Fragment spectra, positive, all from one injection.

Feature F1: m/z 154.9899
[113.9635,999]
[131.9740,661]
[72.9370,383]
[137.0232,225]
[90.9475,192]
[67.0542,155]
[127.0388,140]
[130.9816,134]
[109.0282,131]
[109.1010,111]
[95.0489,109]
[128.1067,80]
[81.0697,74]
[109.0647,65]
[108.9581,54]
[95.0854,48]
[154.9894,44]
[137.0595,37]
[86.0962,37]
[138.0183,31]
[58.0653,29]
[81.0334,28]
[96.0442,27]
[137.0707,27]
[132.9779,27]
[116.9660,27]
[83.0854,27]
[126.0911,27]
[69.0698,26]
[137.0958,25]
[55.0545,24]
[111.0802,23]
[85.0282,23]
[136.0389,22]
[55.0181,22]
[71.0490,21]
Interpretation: Likely iron adduct ion: FeC4H7N2O+. RT = 0.4 min

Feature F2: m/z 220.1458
[220.1459,999] [C11H23ClNO+ (precursor)]
[120.0572,613] [C5H11ClN+ (C6H12O lost)]
[80.0260,197] [C2H7ClN+ (C9H16O lost)]
[90.0548,105]
[202.0168,85]
[175.0748,78]
[123.1164,64] [C9H15+ (C2H8ClNO lost)]
[85.0647,58] [C5H9O+ (C6H14ClN lost)]
[174.0544,45]
[203.0701,44]
[164.0834,44] [C7H15ClNO+ (C4H8 lost)]
[57.0701,36] [C4H9+ (C7H14ClNO lost)]
[202.0477,35]
[184.0059,35]
[202.1072,34]
[197.0120,26]
[161.0592,24]
[174.0220,24]
[184.0961,24]
[81.0697,23]
[147.0801,23]
[193.0497,19]
[83.0489,19]
[146.0600,18]
[165.0907,17]
[55.0544,17]
[175.1106,16]
[67.0542,15]
[95.0852,15]
[193.0845,15]
[113.0597,15]
[116.0340,14]
[121.0612,14]
[93.0697,14]
[179.0697,13]
[147.0439,13]
Interpretation: Likely formula C11H22ClNO ([M+H]+, ion C11H23ClNO+). RT = 0.5 min.
Chance of each structure for C11H22ClNO [M+H]+: CC1(C)CC(O)CC(C)(C)N1CCCl (in silico) 18%; none of these 82%

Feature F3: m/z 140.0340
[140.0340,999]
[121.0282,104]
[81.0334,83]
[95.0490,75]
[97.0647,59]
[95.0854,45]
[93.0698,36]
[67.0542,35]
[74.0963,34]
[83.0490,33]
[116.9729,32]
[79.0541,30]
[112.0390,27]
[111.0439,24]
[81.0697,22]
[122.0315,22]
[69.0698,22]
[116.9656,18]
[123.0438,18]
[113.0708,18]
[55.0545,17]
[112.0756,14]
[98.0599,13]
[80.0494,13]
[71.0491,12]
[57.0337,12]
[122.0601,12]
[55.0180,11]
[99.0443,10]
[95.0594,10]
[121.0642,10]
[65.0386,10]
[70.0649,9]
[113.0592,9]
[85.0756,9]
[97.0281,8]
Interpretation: Best ion formula, uncertain: C6H6NO3+. This scan alone may not settle the call. RT = 0.4 min

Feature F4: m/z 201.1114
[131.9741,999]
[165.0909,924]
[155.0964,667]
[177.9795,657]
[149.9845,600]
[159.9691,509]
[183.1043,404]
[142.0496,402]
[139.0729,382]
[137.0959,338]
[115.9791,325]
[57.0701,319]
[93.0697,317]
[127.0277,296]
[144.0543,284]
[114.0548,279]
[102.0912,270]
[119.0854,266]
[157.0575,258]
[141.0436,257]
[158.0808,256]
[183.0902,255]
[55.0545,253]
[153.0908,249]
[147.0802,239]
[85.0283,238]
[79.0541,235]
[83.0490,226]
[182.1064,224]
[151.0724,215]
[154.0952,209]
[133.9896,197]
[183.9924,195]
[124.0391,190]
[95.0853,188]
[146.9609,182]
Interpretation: Best ion formula, uncertain: C10H17O4+. This scan alone may not settle the call. RT = 0.5 min

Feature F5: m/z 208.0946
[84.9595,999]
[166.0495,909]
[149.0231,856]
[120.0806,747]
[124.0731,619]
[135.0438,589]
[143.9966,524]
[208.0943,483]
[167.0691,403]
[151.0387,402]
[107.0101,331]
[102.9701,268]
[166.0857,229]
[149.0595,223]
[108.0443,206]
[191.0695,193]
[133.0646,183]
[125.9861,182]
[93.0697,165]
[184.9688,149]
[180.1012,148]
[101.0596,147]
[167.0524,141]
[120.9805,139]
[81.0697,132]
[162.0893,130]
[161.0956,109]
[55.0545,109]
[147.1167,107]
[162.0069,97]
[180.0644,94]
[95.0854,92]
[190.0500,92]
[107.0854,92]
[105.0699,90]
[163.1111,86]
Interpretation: Best ion formula, uncertain: C9H15NNaO3+. Another ion of the same compound would help confirm this. RT = 0.5 min

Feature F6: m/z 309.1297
[309.1300,999] [C12H17N6O4+ (precursor)]
[136.0617,834] [C5H6N5+ (C7H11NO4 lost)]
[230.9823,172]
[212.9716,135]
[226.9505,134]
[286.0847,109]
[268.1040,97] [C10H14N5O4+ (C2H3N lost)]
[268.0265,77]
[245.0463,74]
[83.0601,65] [C4H7N2+]
[207.0650,59]
[231.0655,56]
[95.0855,54] [C7H11+]
[81.0697,53] [C6H9+]
[287.0455,49]
[85.0281,41] [C4H5O2+]
[93.0696,41] [C7H9+]
[249.0753,36]
[273.0746,35]
[291.1941,35]
[95.0488,31]
[83.0852,31]
[69.0698,30]
[193.1216,29]
[57.0701,28]
[191.0696,27]
[219.0643,26]
[105.0696,26]
[99.0439,26]
[71.0853,25]
[67.0541,25]
[245.0802,25]
[123.0803,23]
[127.0390,22]
Interpretation: Likely formula C12H16N6O4 ([M+H]+, ion C12H17N6O4+). This scan alone may not settle the call. RT = 0.4 min.
Chance of each structure for C12H16N6O4 [M+H]+: NECA, CCNC(=O)C1OC(n2cnc3c(N)ncnc32)C(O)C1O 22%; none of these 78%

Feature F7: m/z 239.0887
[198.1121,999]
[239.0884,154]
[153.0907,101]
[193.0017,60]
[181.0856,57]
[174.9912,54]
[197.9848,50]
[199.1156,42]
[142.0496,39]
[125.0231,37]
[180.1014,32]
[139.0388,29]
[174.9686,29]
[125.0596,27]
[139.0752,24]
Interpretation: Best ion formula, uncertain: C10H16NaO5+. Another ion of the same compound would help confirm this. Some main peaks are unassigned, so the spectrum may be mixed. RT = 0.4 min

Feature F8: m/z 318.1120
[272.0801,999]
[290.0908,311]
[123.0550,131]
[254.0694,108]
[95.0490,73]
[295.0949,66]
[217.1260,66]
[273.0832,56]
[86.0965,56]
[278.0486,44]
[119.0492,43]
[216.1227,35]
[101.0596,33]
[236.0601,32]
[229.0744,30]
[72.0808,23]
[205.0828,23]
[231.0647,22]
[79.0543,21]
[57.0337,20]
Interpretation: By mass alone: 123.0550 C6H7N2O+, 95.0490 C6H7O+, 86.0965 C5H12N+. RT = 0.5 min

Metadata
Species: Alternaria
Acquired on: Q Exactive
Time: 3 weeks
Method: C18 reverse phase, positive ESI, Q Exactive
Extract: ethyl acetate
Material: fungal culture extract
Project: Chemical and Genetic Fungal Diversity
